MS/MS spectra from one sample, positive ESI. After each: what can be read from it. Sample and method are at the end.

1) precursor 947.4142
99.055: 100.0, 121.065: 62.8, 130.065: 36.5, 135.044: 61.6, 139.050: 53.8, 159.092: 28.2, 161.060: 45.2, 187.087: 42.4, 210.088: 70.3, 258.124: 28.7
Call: Fragments with one fitting formula: 159.092 C10H11N2+, 139.050 C6H7N2O2+, 130.065 C9H8N+, 121.065 C8H9O+, 99.055 C4H7N2O+. Commonly read as 159.092 (tryptophan immonium), 130.065 (indole methylene), though other structures fit. Observed at 200 s.

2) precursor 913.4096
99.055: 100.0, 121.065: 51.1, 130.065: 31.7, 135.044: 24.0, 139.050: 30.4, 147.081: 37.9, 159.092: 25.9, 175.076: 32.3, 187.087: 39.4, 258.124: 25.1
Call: Tentative composition C46H57N8O12+. Observed at 205 s.
Fragment ions: 99.055: C4H7N2O+; 121.065: C8H9O+; 130.065: C9H8N+; 135.044: C8H7O2+; 139.050: C6H7N2O2+; 147.081: C10H11O+; 159.092: C10H11N2+; 175.076: C11H11O2+; 187.087: C11H11N2O+; 258.124: C14H16N3O2+

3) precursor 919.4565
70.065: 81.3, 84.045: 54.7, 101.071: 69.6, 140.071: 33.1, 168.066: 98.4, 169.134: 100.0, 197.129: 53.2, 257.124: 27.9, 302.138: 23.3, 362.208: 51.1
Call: Fragments with one fitting formula: 169.134 C9H17N2O+, 168.066 C8H10NO3+, 140.071 C7H10NO2+, 101.071 C4H9N2O+, 84.045 C4H6NO+, 70.065 C4H8N+. Commonly read as 84.045 (glutamate or glutamine fragment), 70.065 (proline immonium), though other structures fit. Observed at 206 s.

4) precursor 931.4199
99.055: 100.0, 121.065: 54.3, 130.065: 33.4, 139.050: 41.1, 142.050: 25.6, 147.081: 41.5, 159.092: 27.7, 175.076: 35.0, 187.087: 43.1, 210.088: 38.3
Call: Likely formula C46H58N8O13 ([M+H]+, ion C46H59N8O13+). Observed at 207 s.
Fragment ions: 99.055: C4H7N2O+; 121.065: C8H9O+; 130.065: C9H8N+; 139.050: C6H7N2O2+; 142.050: C6H8NO3+; 147.081: C10H11O+; 159.092: C10H11N2+; 175.076: C11H11O2+; 187.087: C11H11N2O+; 210.088: C9H12N3O3+

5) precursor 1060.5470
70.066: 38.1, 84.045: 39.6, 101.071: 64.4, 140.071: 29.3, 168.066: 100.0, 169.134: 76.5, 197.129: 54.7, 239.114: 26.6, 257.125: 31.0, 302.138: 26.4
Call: Fragments with one fitting formula: 169.134 C9H17N2O+, 168.066 C8H10NO3+, 140.071 C7H10NO2+, 101.071 C4H9N2O+, 84.045 C4H6NO+, 70.066 C4H8N+. Commonly read as 84.045 (glutamate or glutamine fragment), 70.066 (proline immonium), though other structures fit. Observed at 207 s.

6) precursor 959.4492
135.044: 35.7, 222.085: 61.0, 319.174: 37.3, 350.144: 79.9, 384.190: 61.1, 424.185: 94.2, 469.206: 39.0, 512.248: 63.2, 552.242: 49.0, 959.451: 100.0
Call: No confident match or formula. Observed at 209 s.

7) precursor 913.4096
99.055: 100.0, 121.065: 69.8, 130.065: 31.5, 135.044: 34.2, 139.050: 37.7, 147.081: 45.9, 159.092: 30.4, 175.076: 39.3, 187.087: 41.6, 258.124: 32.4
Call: Tentative composition C46H57N8O12+. Observed at 209 s.
Fragment ions: 99.055: C4H7N2O+; 121.065: C8H9O+; 130.065: C9H8N+; 135.044: C8H7O2+; 139.050: C6H7N2O2+; 147.081: C10H11O+; 159.092: C10H11N2+; 175.076: C11H11O2+; 187.087: C11H11N2O+; 258.124: C14H16N3O2+

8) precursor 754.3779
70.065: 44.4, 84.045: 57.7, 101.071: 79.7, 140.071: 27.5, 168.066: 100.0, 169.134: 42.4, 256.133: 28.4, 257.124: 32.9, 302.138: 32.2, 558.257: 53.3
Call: Fragments with one fitting formula: 169.134 C9H17N2O+, 168.066 C8H10NO3+, 140.071 C7H10NO2+, 101.071 C4H9N2O+, 84.045 C4H6NO+, 70.065 C4H8N+. Commonly read as 84.045 (glutamate or glutamine fragment), 70.065 (proline immonium), though other structures fit. Observed at 210 s.

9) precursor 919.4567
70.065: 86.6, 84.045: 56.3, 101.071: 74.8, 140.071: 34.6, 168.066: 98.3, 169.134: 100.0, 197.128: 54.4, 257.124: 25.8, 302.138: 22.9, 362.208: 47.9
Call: Fragments with one fitting formula: 168.066 C8H10NO3+, 140.071 C7H10NO2+, 101.071 C4H9N2O+, 84.045 C4H6NO+, 70.065 C4H8N+. Commonly read as 84.045 (glutamate or glutamine fragment), 70.065 (proline immonium), though other structures fit. Observed at 212 s.

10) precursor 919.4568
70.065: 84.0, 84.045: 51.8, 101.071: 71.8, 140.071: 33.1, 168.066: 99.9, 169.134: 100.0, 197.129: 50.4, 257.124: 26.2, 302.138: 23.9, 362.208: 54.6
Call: Fragments with one fitting formula: 169.134 C9H17N2O+, 168.066 C8H10NO3+, 140.071 C7H10NO2+, 101.071 C4H9N2O+, 84.045 C4H6NO+, 70.065 C4H8N+. Commonly read as 84.045 (glutamate or glutamine fragment), 70.065 (proline immonium), though other structures fit. Observed at 216 s.

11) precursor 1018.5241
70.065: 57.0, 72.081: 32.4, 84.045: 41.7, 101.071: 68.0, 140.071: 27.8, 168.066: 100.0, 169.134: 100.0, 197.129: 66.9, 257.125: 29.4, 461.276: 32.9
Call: Fragments with one fitting formula: 169.134 C9H17N2O+, 168.066 C8H10NO3+, 140.071 C7H10NO2+, 101.071 C4H9N2O+, 84.045 C4H6NO+, 72.081 C4H10N+, 70.065 C4H8N+. Commonly read as 84.045 (glutamate or glutamine fragment), 70.065 (proline immonium), though other structures fit. Observed at 218 s.

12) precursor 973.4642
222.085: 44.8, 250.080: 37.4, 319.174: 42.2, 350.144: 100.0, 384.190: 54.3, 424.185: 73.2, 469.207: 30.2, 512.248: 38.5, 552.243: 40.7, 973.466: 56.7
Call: Unknown. Observed at 219 s.

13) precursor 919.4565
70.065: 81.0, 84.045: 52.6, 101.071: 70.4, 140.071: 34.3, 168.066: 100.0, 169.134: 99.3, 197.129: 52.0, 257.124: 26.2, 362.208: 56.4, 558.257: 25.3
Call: Fragments with one fitting formula: 169.134 C9H17N2O+, 168.066 C8H10NO3+, 140.071 C7H10NO2+, 101.071 C4H9N2O+, 84.045 C4H6NO+, 70.065 C4H8N+. Commonly read as 84.045 (glutamate or glutamine fragment), 70.065 (proline immonium), though other structures fit. Observed at 221 s.

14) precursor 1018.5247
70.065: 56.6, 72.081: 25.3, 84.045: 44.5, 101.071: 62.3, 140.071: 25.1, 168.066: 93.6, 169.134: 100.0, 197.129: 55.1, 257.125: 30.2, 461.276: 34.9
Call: Fragments with one fitting formula: 169.134 C9H17N2O+, 168.066 C8H10NO3+, 140.071 C7H10NO2+, 101.071 C4H9N2O+, 84.045 C4H6NO+, 72.081 C4H10N+, 70.065 C4H8N+. Commonly read as 84.045 (glutamate or glutamine fragment), 70.065 (proline immonium), though other structures fit. Observed at 222 s.

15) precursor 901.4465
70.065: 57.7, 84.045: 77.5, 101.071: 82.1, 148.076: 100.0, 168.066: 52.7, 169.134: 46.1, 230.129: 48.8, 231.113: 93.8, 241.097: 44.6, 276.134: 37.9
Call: Fragments with one fitting formula: 169.134 C9H17N2O+, 168.066 C8H10NO3+, 101.071 C4H9N2O+, 84.045 C4H6NO+, 70.065 C4H8N+. Commonly read as 84.045 (glutamate or glutamine fragment), 70.065 (proline immonium), though other structures fit. Observed at 223 s.

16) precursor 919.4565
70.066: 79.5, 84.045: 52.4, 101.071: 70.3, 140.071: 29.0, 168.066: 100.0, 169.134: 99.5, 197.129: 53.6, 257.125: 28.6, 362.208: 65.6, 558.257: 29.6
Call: Fragments with one fitting formula: 169.134 C9H17N2O+, 168.066 C8H10NO3+, 140.071 C7H10NO2+, 101.071 C4H9N2O+, 84.045 C4H6NO+, 70.066 C4H8N+. Commonly read as 84.045 (glutamate or glutamine fragment), 70.066 (proline immonium), though other structures fit. Observed at 225 s.

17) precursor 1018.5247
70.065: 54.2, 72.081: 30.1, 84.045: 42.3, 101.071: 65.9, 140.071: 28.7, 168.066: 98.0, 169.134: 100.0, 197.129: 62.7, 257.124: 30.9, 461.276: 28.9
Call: Fragments with one fitting formula: 169.134 C9H17N2O+, 168.066 C8H10NO3+, 140.071 C7H10NO2+, 101.071 C4H9N2O+, 84.045 C4H6NO+, 72.081 C4H10N+, 70.065 C4H8N+. Commonly read as 84.045 (glutamate or glutamine fragment), 70.065 (proline immonium), though other structures fit. Observed at 226 s.

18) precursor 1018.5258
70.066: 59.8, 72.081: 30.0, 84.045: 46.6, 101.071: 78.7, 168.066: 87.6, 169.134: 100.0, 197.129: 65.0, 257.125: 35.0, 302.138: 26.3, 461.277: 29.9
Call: Fragments with one fitting formula: 169.134 C9H17N2O+, 168.066 C8H10NO3+, 101.071 C4H9N2O+, 84.045 C4H6NO+, 72.081 C4H10N+, 70.066 C4H8N+. Commonly read as 84.045 (glutamate or glutamine fragment), 70.066 (proline immonium), though other structures fit. Observed at 230 s.

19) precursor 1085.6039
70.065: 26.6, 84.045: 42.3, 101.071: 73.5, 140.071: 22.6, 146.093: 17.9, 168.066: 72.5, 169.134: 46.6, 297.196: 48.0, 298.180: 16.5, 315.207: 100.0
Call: Fragments with one fitting formula: 169.134 C9H17N2O+, 168.066 C8H10NO3+, 140.071 C7H10NO2+, 101.071 C4H9N2O+, 84.045 C4H6NO+, 70.065 C4H8N+. Commonly read as 84.045 (glutamate or glutamine fragment), 70.065 (proline immonium), though other structures fit. Observed at 231 s.

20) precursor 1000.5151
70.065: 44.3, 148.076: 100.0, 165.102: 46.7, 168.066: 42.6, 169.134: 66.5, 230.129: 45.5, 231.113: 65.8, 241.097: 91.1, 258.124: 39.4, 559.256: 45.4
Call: Fragments with one fitting formula: 169.134 C9H17N2O+, 168.066 C8H10NO3+, 165.102 C9H13N2O+, 70.065 C4H8N+. Commonly read as 70.065 (proline immonium), though other structures fit. Observed at 232 s.

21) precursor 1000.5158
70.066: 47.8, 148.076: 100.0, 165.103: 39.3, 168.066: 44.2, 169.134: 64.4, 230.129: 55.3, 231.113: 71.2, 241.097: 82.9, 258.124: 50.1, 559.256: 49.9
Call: Fragments with one fitting formula: 169.134 C9H17N2O+, 168.066 C8H10NO3+, 165.103 C9H13N2O+, 70.066 C4H8N+. Commonly read as 70.066 (proline immonium), though other structures fit. Observed at 235 s.

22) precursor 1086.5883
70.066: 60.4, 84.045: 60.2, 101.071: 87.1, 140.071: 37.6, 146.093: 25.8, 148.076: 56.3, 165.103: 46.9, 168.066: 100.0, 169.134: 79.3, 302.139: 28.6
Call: Fragments with one fitting formula: 169.134 C9H17N2O+, 168.066 C8H10NO3+, 165.103 C9H13N2O+, 140.071 C7H10NO2+, 101.071 C4H9N2O+, 84.045 C4H6NO+, 70.066 C4H8N+. Commonly read as 84.045 (glutamate or glutamine fragment), 70.066 (proline immonium), though other structures fit. Observed at 250 s.

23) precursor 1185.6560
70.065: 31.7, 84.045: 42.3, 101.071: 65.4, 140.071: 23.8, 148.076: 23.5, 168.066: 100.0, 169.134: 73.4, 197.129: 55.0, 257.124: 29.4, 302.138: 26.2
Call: Fragments with one fitting formula: 169.134 C9H17N2O+, 168.066 C8H10NO3+, 140.071 C7H10NO2+, 101.071 C4H9N2O+, 84.045 C4H6NO+, 70.065 C4H8N+. Commonly read as 84.045 (glutamate or glutamine fragment), 70.065 (proline immonium), though other structures fit. Observed at 257 s.

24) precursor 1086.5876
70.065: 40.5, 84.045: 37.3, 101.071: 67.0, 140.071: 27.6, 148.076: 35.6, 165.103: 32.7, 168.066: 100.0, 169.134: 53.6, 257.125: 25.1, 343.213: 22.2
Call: Fragments with one fitting formula: 169.134 C9H17N2O+, 168.066 C8H10NO3+, 165.103 C9H13N2O+, 140.071 C7H10NO2+, 101.071 C4H9N2O+, 84.045 C4H6NO+, 70.065 C4H8N+. Commonly read as 84.045 (glutamate or glutamine fragment), 70.065 (proline immonium), though other structures fit. Observed at 258 s.

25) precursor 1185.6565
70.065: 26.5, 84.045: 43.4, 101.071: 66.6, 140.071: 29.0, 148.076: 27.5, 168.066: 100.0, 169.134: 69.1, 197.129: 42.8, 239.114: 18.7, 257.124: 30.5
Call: Fragments with one fitting formula: 169.134 C9H17N2O+, 168.066 C8H10NO3+, 140.071 C7H10NO2+, 101.071 C4H9N2O+, 84.045 C4H6NO+, 70.065 C4H8N+. Commonly read as 84.045 (glutamate or glutamine fragment), 70.065 (proline immonium), though other structures fit. Observed at 261 s.

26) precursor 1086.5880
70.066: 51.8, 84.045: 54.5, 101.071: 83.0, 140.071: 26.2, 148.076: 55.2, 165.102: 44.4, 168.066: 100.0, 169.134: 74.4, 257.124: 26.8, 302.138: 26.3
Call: Fragments with one fitting formula: 169.134 C9H17N2O+, 168.066 C8H10NO3+, 165.102 C9H13N2O+, 140.071 C7H10NO2+, 101.071 C4H9N2O+, 84.045 C4H6NO+, 70.066 C4H8N+. Commonly read as 84.045 (glutamate or glutamine fragment), 70.066 (proline immonium), though other structures fit. Observed at 264 s.

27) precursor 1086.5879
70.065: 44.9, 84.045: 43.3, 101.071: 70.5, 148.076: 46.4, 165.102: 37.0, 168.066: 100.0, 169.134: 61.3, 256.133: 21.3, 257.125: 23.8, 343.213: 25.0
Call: Fragments with one fitting formula: 169.134 C9H17N2O+, 168.066 C8H10NO3+, 165.102 C9H13N2O+, 101.071 C4H9N2O+, 84.045 C4H6NO+, 70.065 C4H8N+. Commonly read as 84.045 (glutamate or glutamine fragment), 70.065 (proline immonium), though other structures fit. Observed at 267 s.

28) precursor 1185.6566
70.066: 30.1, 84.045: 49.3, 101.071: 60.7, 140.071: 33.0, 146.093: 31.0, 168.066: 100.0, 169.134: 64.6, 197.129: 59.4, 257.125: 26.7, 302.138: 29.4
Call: Fragments with one fitting formula: 169.134 C9H17N2O+, 168.066 C8H10NO3+, 140.071 C7H10NO2+, 101.071 C4H9N2O+, 84.045 C4H6NO+, 70.066 C4H8N+. Commonly read as 84.045 (glutamate or glutamine fragment), 70.066 (proline immonium), though other structures fit. Observed at 272 s.

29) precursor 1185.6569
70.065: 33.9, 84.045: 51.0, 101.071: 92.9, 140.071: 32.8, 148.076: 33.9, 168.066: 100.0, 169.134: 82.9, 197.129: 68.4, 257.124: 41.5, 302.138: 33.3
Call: Fragments with one fitting formula: 169.134 C9H17N2O+, 168.066 C8H10NO3+, 140.071 C7H10NO2+, 101.071 C4H9N2O+, 84.045 C4H6NO+, 70.065 C4H8N+. Commonly read as 84.045 (glutamate or glutamine fragment), 70.065 (proline immonium), though other structures fit. Observed at 276 s.

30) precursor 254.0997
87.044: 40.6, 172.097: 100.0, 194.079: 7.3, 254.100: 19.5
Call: Tentatively 2-[acetyl(2-acetyloxyethyl)amino]ethyl acetate, CC(=O)OCCN(CCOC(C)=O)C(C)=O (C10H17NO5, [M+Na]+). Observed at 335 s.
Fragment ions: 87.044: C4H7O2+; 172.097: C8H14NO3+; 194.079: C8H13NNaO3+; 254.100: C10H17NNaO5+ precursor
Candidates for C10H17NO5 [M+Na]+, with the chance of each: 0.65 2-[acetyl(2-acetyloxyethyl)amino]ethyl acetate, CC(=O)OCCN(CCOC(C)=O)C(C)=O; 0.35 something else

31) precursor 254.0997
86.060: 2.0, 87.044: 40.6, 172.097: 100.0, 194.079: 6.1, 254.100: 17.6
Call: Tentatively 2-[acetyl(2-acetyloxyethyl)amino]ethyl acetate, CC(=O)OCCN(CCOC(C)=O)C(C)=O (C10H17NO5, [M+Na]+). Observed at 349 s.
Fragment ions: 87.044: C4H7O2+; 172.097: C8H14NO3+; 194.079: C8H13NNaO3+; 254.100: C10H17NNaO5+ precursor
Candidates for C10H17NO5 [M+Na]+, with the chance of each: 0.65 2-[acetyl(2-acetyloxyethyl)amino]ethyl acetate, CC(=O)OCCN(CCOC(C)=O)C(C)=O; 0.35 something else

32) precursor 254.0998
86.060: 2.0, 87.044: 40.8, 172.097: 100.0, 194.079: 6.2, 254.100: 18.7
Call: Tentatively 2-[acetyl(2-acetyloxyethyl)amino]ethyl acetate, CC(=O)OCCN(CCOC(C)=O)C(C)=O (C10H17NO5, [M+Na]+). Observed at 353 s.
Fragment ions: 87.044: C4H7O2+; 172.097: C8H14NO3+; 194.079: C8H13NNaO3+; 254.100: C10H17NNaO5+ precursor
Candidates for C10H17NO5 [M+Na]+, with the chance of each: 0.65 2-[acetyl(2-acetyloxyethyl)amino]ethyl acetate, CC(=O)OCCN(CCOC(C)=O)C(C)=O; 0.35 something else

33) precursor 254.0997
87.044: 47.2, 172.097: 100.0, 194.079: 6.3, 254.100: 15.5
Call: Tentatively 2-[acetyl(2-acetyloxyethyl)amino]ethyl acetate, CC(=O)OCCN(CCOC(C)=O)C(C)=O (C10H17NO5, [M+Na]+). Observed at 357 s.
Fragment ions: 87.044: C4H7O2+; 172.097: C8H14NO3+; 194.079: C8H13NNaO3+; 254.100: C10H17NNaO5+ precursor
Candidates for C10H17NO5 [M+Na]+, with the chance of each: 0.65 2-[acetyl(2-acetyloxyethyl)amino]ethyl acetate, CC(=O)OCCN(CCOC(C)=O)C(C)=O; 0.35 something else

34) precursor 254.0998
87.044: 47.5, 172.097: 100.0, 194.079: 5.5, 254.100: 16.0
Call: Tentatively 2-[acetyl(2-acetyloxyethyl)amino]ethyl acetate, CC(=O)OCCN(CCOC(C)=O)C(C)=O (C10H17NO5, [M+Na]+). Observed at 361 s.
Fragment ions: 87.044: C4H7O2+; 172.097: C8H14NO3+; 194.079: C8H13NNaO3+; 254.100: C10H17NNaO5+ precursor
Candidates for C10H17NO5 [M+Na]+, with the chance of each: 0.65 2-[acetyl(2-acetyloxyethyl)amino]ethyl acetate, CC(=O)OCCN(CCOC(C)=O)C(C)=O; 0.35 something else

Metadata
Sample origin: Methylobacter tundripaludum
MS platform: Q-Exactive
Preparation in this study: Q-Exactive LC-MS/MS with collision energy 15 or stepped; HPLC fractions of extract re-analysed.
Method: stepped collision energy
Data set: Methylobacter Natural Product Discovery
